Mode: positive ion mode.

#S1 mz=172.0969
83.050: 11 [C5H7O+ (loss of C3H7NO2)]
87.045: 100 [C4H7O2+ (loss of C4H7NO)]
89.072: 11
101.060: 13 [C5H9O2+ (loss of C3H5NO)]
111.044: 18 [C6H7O2+ (loss of C2H7NO)]
129.055: 13 [C6H9O3+ (loss of C2H5N)]
148.977: 21
149.941: 29
155.070: 22 [C8H11O3+ (loss of NH3)]
172.097: 25 [precursor]
Call: Tentative composition C8H14NO3+. Observed at 61 s.

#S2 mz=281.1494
107.051: 2
134.060: 8 [C8H8NO+]
139.003: 1
163.039: 8 [C9H7O3+]
176.070: 4 [C10H10NO2+]
220.097: 16 [C12H14NO3+ (loss of C2H7NO)]
233.995: 1
235.144: 23 [C13H19N2O2+ (loss of CH2O2)]
236.151: 3
281.149: 100 [precursor]
Call: Tentative composition C14H21N2O4+. Observed at 49 s.

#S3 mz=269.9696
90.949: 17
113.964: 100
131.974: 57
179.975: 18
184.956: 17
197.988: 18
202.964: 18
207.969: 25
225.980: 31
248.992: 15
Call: Likely inorganic or metal-containing ion. Observed at 39 s.

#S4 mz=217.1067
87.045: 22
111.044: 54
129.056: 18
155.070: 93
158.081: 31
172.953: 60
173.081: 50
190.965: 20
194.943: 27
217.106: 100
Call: Tentative composition C10H17O5+. This scan alone may not settle the call. Observed at 43 s.

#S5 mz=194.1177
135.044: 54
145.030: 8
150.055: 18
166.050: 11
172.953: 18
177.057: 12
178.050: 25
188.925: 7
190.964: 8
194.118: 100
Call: The ion is C11H16NO2+. Observed at 54 s.

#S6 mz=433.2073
83.051: 5
111.046: 14
127.077: 5
155.070: 100 [C8H11O3+]
156.074: 12
173.083: 20
217.107: 18 [C10H17O5+]
389.182: 10 [C18H29O9+ (loss of C2H4O)]
398.023: 2
433.207: 38 [precursor]
Call: [2M+H]+ of C10H16O5; best candidate, uncertain: Lactone G (AA-DEG), O=C1CCCCC(=O)OCCOCCO1. Another ion of the same compound would help confirm this. Observed at 43 s.

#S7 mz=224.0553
137.047: 36 [C7H7NO2+•]
155.977: 19
158.081: 22
179.058: 37 [C9H9NO3+•]
180.065: 43 [C9H10NO3+ (loss of CO2)]
181.038: 16 [C8H7NO4+•]
196.060: 90 [C9H10NO4+ (loss of CO)]
200.976: 19
208.061: 30
224.055: 100 [precursor]
Call: Tentative composition C10H10NO5+. Observed at 60 s.

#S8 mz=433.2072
83.050: 5
111.044: 19 [C6H7O2+]
127.077: 3
155.070: 100 [C8H11O3+]
156.076: 8
173.083: 21
217.107: 17 [C10H17O5+]
252.960: 3
389.189: 9
433.207: 35 [precursor]
Call: [2M+H]+ of C10H16O5; best candidate, uncertain: Lactone G (AA-DEG), O=C1CCCCC(=O)OCCOCCO1. Another ion of the same compound would help confirm this. Observed at 48 s.

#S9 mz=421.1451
137.049: 3
153.056: 5
179.059: 3
181.040: 12
196.060: 64 [C9H10NO4+]
197.066: 7
224.035: 5
224.055: 100 [C10H10NO5+]
225.059: 14
242.065: 15 [C10H12NO6+]
Call: [M+NH4]+ of C16H21NO11; probably COc1ccc2c(c1OC)OC(OC1OC(CO)C(O)C(O)C1O)C(=O)N2O or a near isomer. Observed at 58 s.
Chance of each structure for C16H21NO11 [M+NH4]+: COc1ccc2c(c1OC)OC(OC1OC(CO)C(O)C(O)C1O)C(=O)N2O, p=0.72; other, p=0.28

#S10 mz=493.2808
98.097: 10 [C6H12N+]
119.049: 8 [C8H7O+]
120.059: 6
155.120: 20
229.202: 12 [C11H25N4O+]
251.070: 14 [C16H11O3+]
265.086: 33 [C17H13O3+]
266.089: 7
464.264: 7
493.281: 100 [precursor]
Call: Tentatively O=C1C2c3cc(ccc3OC2c2ccc(O)cc2)C2CC(O)=NCCCN1CCCCNCCCN2 or a related isomer (C28H36N4O4, [M+H]+). Observed at 47 s.
Chance of each structure for C28H36N4O4 [M+H]+: O=C1C2c3cc(ccc3OC2c2ccc(O)cc2)C2CC(O)=NCCCN1CCCCNCCCN2, p=0.35; O=C1CC2NCCCNCCCCN(CCCN1)C(=O)C=Cc1ccc(O)c(c1)Oc1ccc2cc1, p=0.12; O=C1CC2NCCCNCCCCN(CCCN1)C(=O)C1c3c(cccc32)OC1c1ccc(O)cc1, p=0.11; O=C1CC2NCCCCNCCCN(CCCN1)C(=O)C1c3cc2ccc3OC1c1ccc(O)cc1, p=0.06; other, p=0.36

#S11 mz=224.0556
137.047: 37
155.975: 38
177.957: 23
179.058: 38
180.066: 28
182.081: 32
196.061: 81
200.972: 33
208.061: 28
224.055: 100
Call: The ion is C10H10NO5+. This scan alone may not settle the call. Observed at 45 s.

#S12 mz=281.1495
107.050: 2 [C7H7O+]
134.060: 7 [C8H8NO+]
144.999: 1
163.041: 2
176.074: 3
220.100: 4
235.122: 1
235.144: 23 [C13H19N2O2+ (loss of CH2O2)]
236.147: 4
281.150: 100 [precursor]
Call: Tentative composition C14H21N2O4+. This scan alone may not settle the call. Observed at 43 s.

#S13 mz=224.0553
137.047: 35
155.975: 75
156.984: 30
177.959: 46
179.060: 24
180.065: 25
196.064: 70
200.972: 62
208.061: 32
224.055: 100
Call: Tentative composition C10H10NO5+. This scan alone may not settle the call. Much of the strong signal is not assigned to this ion. Observed at 39 s.

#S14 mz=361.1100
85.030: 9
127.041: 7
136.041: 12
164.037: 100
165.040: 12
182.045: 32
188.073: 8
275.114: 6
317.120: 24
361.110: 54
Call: The ion is C13H22NaO10+. This scan alone may not settle the call. Much of the strong signal is not assigned to this ion. Observed at 38 s.

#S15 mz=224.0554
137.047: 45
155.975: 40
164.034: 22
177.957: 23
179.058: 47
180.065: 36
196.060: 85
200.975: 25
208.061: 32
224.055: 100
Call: Tentative composition C10H10NO5+. Observed at 54 s.

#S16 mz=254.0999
87.045: 63 [C4H7O2+]
158.999: 9
172.097: 100 [C8H14NO3+ (loss of C2H3NaO2)]
173.103: 11
186.994: 17
205.002: 19
213.926: 14
230.985: 12
248.996: 14
254.103: 14 [precursor]
Call: Ion C10H17NNaO5+, likely [M+Na]+ of C10H17NO5; structure open. Observed at 59 s.
Chance of each structure for C10H17NO5 [M+Na]+: 2-[acetyl(2-acetyloxyethyl)amino]ethyl acetate, CC(=O)OCCN(CCOC(C)=O)C(C)=O, p=0.45; other, p=0.55

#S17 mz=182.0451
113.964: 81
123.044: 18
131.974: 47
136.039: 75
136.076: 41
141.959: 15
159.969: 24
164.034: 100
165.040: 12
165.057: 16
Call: [M+H]+ of C8H7NO4, probably DIBOA, O=C1C(O)Oc2ccccc2N1O. Much of the strong signal is not assigned to this ion. Observed at 40 s.

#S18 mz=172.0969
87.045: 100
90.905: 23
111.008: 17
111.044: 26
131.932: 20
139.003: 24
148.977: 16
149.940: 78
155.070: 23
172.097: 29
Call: The ion is C8H14NO3+. This scan alone may not settle the call. Observed at 43 s.

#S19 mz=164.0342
102.055: 11
116.966: 5
117.978: 4
120.081: 54
123.044: 4
136.039: 100 [C7H6NO2+ (loss of CO)]
137.043: 9
139.982: 10
147.044: 5
164.034: 25 [precursor]
Call: The ion is C8H6NO3+. This scan alone may not settle the call. Observed at 47 s.
Chance of each structure for C8H5NO3 [M+H]+: 6-hydroxy-1,3-benzoxazole-2-carbaldehyde, O=Cc1nc2ccc(O)cc2o1, p=0.22; 5-hydroxy-1,3-benzoxazole-2-carbaldehyde, O=Cc1nc2cc(O)ccc2o1, p=0.11; other, p=0.67

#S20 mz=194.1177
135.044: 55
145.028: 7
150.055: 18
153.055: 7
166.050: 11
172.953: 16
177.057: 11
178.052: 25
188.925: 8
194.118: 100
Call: The ion is C11H16NO2+. Observed at 48 s.

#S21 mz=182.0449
113.964: 50
131.974: 26
136.039: 83 [C7H6NO2+ (loss of CH2O2)]
136.076: 16
137.043: 7
141.959: 7
159.969: 12
164.034: 100 [C8H6NO3+ (loss of H2O)]
165.037: 13
165.054: 8
Call: [M+H]+ of C8H7NO4, probably DIBOA, O=C1C(O)Oc2ccccc2N1O. Observed at 45 s.
Chance of each structure for C8H7NO4 [M+H]+: DIBOA, O=C1C(O)Oc2ccccc2N1O, p=0.74; O=C1Nc2ccc(O)cc2OC1O, p=0.04; other, p=0.22

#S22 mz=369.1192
117.035: 4
138.057: 5
145.028: 36 [C9H5O2+]
146.034: 5
163.041: 5
166.052: 5
177.033: 4
177.055: 100 [C10H9O3+]
178.058: 13
Call: Tentatively 3-O-Feruloylquinic acid, COc1cc(C=CC(=O)OC2CC(O)(C(=O)O)CC(O)C2O)ccc1O or a related isomer (C17H20O9, [M+H]+). This scan alone may not settle the call. Observed at 56 s.
Chance of each structure for C17H20O9 [M+H]+: 4-Feruloylquinic acid, COc1cc(C=CC(=O)OC2C(O)CC(O)(C(=O)O)CC2O)ccc1O, p=0.08; 3-O-Feruloylquinic acid, COc1cc(C=CC(=O)OC2CC(O)(C(=O)O)CC(O)C2O)ccc1O, p=0.06; COc1ccc(C=CC(=O)OC2C(O)CC(O)(C(=O)O)CC2O)cc1O, p=0.03; other, p=0.83

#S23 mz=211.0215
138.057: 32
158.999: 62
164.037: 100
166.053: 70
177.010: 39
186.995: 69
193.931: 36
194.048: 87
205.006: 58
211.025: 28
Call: The ion is C7H8NaO6+. Another ion of the same compound would help confirm this. Much of the strong signal is not assigned to this ion. Observed at 38 s.

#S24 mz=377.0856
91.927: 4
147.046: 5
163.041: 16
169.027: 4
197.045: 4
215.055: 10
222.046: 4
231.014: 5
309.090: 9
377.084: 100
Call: The ion is C16H18NaO9+. This scan alone may not settle the call. Observed at 42 s.

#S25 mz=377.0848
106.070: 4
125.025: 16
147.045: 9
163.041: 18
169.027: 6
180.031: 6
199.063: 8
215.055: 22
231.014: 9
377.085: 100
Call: The ion is C16H18NaO9+. This scan alone may not settle the call. Observed at 53 s.

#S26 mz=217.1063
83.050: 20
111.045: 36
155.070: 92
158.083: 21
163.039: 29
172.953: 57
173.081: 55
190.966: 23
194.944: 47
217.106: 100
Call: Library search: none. No formula scored well. Low-mass fragments fit 111.045 C6H7O2+. Observed at 51 s.

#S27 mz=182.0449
113.964: 29
131.974: 15
136.039: 80 [C7H6NO2+ (loss of CH2O2)]
136.075: 5
137.043: 7
141.959: 5
159.969: 9
164.034: 100 [C8H6NO3+ (loss of H2O)]
165.037: 10
182.045: 4 [precursor]
Call: [M+H]+ of C8H7NO4, probably DIBOA, O=C1C(O)Oc2ccccc2N1O. Observed at 57 s.
Chance of each structure for C8H7NO4 [M+H]+: DIBOA, O=C1C(O)Oc2ccccc2N1O, p=0.76; O=C1Nc2ccc(O)cc2OC1O, p=0.04; other, p=0.20

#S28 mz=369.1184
117.035: 4
138.057: 4
145.028: 29 [C9H5O2+]
146.034: 4
163.041: 4
177.055: 100 [C10H9O3+]
178.058: 11
Call: [M+H]+ of C17H20O9; best candidate, uncertain: 3-O-Feruloylquinic acid, COc1cc(C=CC(=O)OC2CC(O)(C(=O)O)CC(O)C2O)ccc1O. Class: Organooxygen compounds. Observed at 50 s.
Chance of each structure for C17H20O9 [M+H]+: 3-O-Feruloylquinic acid, COc1cc(C=CC(=O)OC2CC(O)(C(=O)O)CC(O)C2O)ccc1O, p=0.68; COc1ccc(C=CC(=O)OC2CC(O)(C(=O)O)CC(O)C2O)cc1O, p=0.08; 4-Feruloylquinic acid, COc1cc(C=CC(=O)OC2C(O)CC(O)(C(=O)O)CC2O)ccc1O, p=0.04; other, p=0.20

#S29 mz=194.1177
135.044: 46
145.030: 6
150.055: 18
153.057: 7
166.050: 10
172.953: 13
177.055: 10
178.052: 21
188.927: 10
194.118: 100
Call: The ion is C11H16NO2+. Observed at 42 s.

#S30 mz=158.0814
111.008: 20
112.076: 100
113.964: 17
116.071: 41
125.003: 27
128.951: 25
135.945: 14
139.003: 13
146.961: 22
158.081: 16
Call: Tentatively N-acetylproline, CC(=O)N1CCCC1C(=O)O or a related isomer (C7H11NO3, [M+H]+). Much of the strong signal is not assigned to this ion. Observed at 41 s.

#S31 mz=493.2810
98.098: 10
112.114: 7
119.051: 7
155.118: 14 [C8H15N2O+]
229.203: 11 [C11H25N4O+]
251.070: 16 [C16H11O3+]
265.086: 36 [C17H13O3+]
266.093: 8 [C15H12N3O2+]
464.264: 9
493.281: 100 [precursor]
Call: Tentatively O=C1C2c3cc(ccc3OC2c2ccc(O)cc2)C2CC(O)=NCCCN1CCCCNCCCN2 or a related isomer (C28H36N4O4, [M+H]+). Class: 2-arylbenzofuran flavonoids. Observed at 53 s.
Chance of each structure for C28H36N4O4 [M+H]+: O=C1C2c3cc(ccc3OC2c2ccc(O)cc2)C2CC(O)=NCCCN1CCCCNCCCN2, p=0.35; O=C1CC2NCCCNCCCCN(CCCN1)C(=O)C=Cc1ccc(O)c(c1)Oc1ccc2cc1, p=0.12; O=C1CC2NCCCNCCCCN(CCCN1)C(=O)C1c3c(cccc32)OC1c1ccc(O)cc1, p=0.11; O=C1CC2NCCCCNCCCN(CCCN1)C(=O)C1c3cc2ccc3OC1c1ccc(O)cc1, p=0.06; other, p=0.36

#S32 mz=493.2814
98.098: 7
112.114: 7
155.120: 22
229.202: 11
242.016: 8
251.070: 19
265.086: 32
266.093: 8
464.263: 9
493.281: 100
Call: The ion is C28H37N4O4+. This scan alone may not settle the call. Observed at 59 s.

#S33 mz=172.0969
87.045: 100 [C4H7O2+ (loss of C4H7NO)]
89.071: 15
90.904: 15
111.044: 22 [C6H7O2+ (loss of C2H7NO)]
129.055: 16 [C6H9O3+ (loss of C2H5N)]
131.930: 14
148.977: 23
149.940: 48
155.070: 25 [C8H11O3+ (loss of NH3)]
172.097: 29 [precursor]
Call: Tentative composition C8H14NO3+. Possibly formed in the source. Observed at 55 s.

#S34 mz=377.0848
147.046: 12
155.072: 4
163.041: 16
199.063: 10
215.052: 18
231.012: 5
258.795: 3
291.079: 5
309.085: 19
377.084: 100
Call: The ion is C16H18NaO9+. This scan alone may not settle the call. Observed at 47 s.

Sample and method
Organism or sample type: Zea mays
Acquired on: Q-Exactive
Study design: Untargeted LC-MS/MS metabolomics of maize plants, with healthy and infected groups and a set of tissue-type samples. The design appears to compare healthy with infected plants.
Health: healthy
Method: Q-Exactive LC-MS/MS
Title: 3D-Maize I
Accession: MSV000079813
